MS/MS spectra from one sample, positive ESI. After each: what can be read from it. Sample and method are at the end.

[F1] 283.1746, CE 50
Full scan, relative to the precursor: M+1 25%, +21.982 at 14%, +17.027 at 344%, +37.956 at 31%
strong (>30%): 89.0596 [C4H9O2+]
medium (5-30%): 67.3316 211.1030
What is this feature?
C12H27O7+; most likely C12H26O7 as [M+H]+. No structure assigned. This scan alone may not settle the call. Eluted at 90 s.
Candidates for C12H26O7 [M+H]+, with the chance of each: Hexaethylene glycol, OCCOCCOCCOCCOCCOCCO (0.39); COC(COCCOCCOCC(OC)OC)OC (0.03); other (0.58)

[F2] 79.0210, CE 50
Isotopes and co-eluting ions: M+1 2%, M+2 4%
strong (>30%): 79.0211 [precursor]
medium (5-30%): 61.0106 [C2H5S+ loss of H2O] 63.9977
weak (<5%): 42.0338 62.0184 62.9900 [CH3OS+ loss of CH4]
What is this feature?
Likely Dimethyl sulfoxide, C[S+](C)[O-] (C2H6OS, [M+H]+). Eluted at 91 s.
Candidates for C2H6OS [M+H]+, with the chance of each: Dimethyl sulfoxide, C[S+](C)[O-] (0.77); other (0.23)

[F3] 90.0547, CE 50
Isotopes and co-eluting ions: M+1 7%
strong (>30%): 44.0494 [C2H6N+ loss of CH2O2]
medium (5-30%): 60.0401 72.0810 90.0556 [precursor]
Identity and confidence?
C3H8NO2+; most likely C3H7NO2 as [M+H]+. No structure assigned. Eluted at 88 s.
Candidates for C3H7NO2 [M+H]+, with the chance of each: Sarcosine, CNCC(=O)O (0.34); beta-Alanine, NCCC(=O)O (0.06); other (0.60)

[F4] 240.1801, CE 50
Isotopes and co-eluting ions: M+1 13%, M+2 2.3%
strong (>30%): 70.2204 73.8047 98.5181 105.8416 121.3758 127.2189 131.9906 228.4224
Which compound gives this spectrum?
Best ion formula, uncertain: C10H26NO5+. This scan alone may not settle the call. Some main peaks are unassigned, so the spectrum may be mixed. Eluted at 90 s.

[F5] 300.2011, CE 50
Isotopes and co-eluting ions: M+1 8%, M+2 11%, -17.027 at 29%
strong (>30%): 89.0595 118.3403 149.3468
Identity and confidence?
Composition C12H30NO7+; not identified further. This scan alone may not settle the call. Some main peaks are unassigned, so the spectrum may be mixed. Eluted at 90 s.

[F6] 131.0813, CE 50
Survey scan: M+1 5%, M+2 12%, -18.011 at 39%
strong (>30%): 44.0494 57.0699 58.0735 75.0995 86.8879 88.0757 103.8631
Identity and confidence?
C5H11N2O2+; most likely C5H10N2O2 as [M+H]+. No structure assigned. Eluted at 88 s.

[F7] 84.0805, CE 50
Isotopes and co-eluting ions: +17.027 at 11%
strong (>30%): 42.0339 [C2H4N+ loss of C3H6]
medium (5-30%): 40.0955 46.7034 48.8906 62.8998 74.7854
Annotation?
Composition C5H10N+; not identified further. This scan alone may not settle the call. Eluted at 91 s.

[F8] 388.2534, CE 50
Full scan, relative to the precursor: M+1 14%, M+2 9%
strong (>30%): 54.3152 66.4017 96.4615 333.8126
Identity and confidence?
Best ion formula, uncertain: C16H38NO9+. This scan alone may not settle the call. Some main peaks are unassigned, so the spectrum may be mixed. Eluted at 89 s.

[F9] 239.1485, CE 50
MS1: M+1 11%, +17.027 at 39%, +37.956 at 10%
strong (>30%): 89.0596 [C4H9O2+]
medium (5-30%): 57.6981 75.4197 88.7199 106.8877 133.0861 [C6H13O3+] 210.2883
Identity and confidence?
C10H23O6+; most likely C10H22O6 as [M+H]+. No structure assigned. Eluted at 90 s.
Candidates for C10H22O6 [M+H]+, with the chance of each: pentaethylene glycol, OCCOCCOCCOCCOCCO (0.48); other (0.52)

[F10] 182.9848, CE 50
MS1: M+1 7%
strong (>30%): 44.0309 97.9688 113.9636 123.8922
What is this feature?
Likely inorganic or metal-containing ion. Eluted at 88 s.

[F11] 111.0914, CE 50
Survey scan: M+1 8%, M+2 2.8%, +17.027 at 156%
strong (>30%): 111.0915 [precursor]
medium (5-30%): 70.0651 [C4H8N+ loss of C2H3N]
weak (<5%): 44.5707 57.1830 94.5282 105.7386
Best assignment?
Composition C6H11N2+; not identified further. This scan alone may not settle the call. Eluted at 90 s.

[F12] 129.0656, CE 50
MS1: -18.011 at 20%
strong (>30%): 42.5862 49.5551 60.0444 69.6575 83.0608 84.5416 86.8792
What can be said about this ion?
C5H9N2O2+; most likely C5H8N2O2 as [M+H]+. No structure assigned. Some main peaks are unassigned, so the spectrum may be mixed. Eluted at 89 s.

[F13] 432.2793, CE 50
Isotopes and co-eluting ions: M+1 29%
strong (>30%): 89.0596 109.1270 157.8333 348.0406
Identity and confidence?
Composition C18H42NO10+; not identified further. This scan alone may not settle the call. Some main peaks are unassigned, so the spectrum may be mixed. Eluted at 90 s.

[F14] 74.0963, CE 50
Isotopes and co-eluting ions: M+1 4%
strong (>30%): 74.0963 [precursor]
medium (5-30%): 46.0650 [C2H8N+ loss of C2H4]
weak (<5%): 59.9316
Best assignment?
Composition C4H12N+; not identified further. Class: Organonitrogen compounds. This scan alone may not settle the call. Eluted at 89 s.

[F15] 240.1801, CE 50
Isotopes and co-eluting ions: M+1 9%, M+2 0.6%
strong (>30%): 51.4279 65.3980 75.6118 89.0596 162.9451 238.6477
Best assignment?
Composition C10H26NO5+; not identified further. This scan alone may not settle the call. Some main peaks are unassigned, so the spectrum may be mixed. Eluted at 89 s.

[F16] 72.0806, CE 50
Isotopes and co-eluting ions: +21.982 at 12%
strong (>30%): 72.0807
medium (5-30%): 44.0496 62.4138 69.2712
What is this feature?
Composition C4H10N+; not identified further. This scan alone may not settle the call. Eluted at 90 s.

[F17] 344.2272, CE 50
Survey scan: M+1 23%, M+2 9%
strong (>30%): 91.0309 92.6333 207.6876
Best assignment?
Best ion formula, uncertain: C14H34NO8+. This scan alone may not settle the call. Some main peaks are unassigned, so the spectrum may be mixed. Eluted at 91 s.

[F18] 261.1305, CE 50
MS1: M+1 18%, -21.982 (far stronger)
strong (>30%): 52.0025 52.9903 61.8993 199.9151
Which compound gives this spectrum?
Composition C10H22NaO6+; not identified further. This ion alone may not settle the call. Some main peaks are unassigned, so the spectrum may be mixed. Eluted at 88 s.

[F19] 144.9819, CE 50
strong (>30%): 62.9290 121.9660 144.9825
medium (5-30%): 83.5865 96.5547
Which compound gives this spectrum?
Likely inorganic or metal-containing ion. Eluted at 88 s.

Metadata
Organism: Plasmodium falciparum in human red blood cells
Mass spectrometer: Thermo Orbitrap Exploris 240
Health: infected
Strain: PfD7-GFP
Time: 8 h
Material: red blood cells
Dose: 41 µM
Run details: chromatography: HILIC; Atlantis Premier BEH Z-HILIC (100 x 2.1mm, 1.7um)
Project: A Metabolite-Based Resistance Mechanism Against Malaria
